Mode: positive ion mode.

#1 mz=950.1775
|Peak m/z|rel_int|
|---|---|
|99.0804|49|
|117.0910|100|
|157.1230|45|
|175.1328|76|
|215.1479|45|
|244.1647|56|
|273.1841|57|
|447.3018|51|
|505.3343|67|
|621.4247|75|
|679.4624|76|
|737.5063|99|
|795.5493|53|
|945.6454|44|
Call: Fragments with one fitting formula: 117.0910 C6H13O2+, 99.0804 C6H11O+. No confident formula. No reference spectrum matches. RT 586 s.

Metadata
Source: Homo sapiens
Acquired on: maXis
This injection: material: feces
Data set: Danone fermentation study
Tags: fecal, fermentation, fermented foods
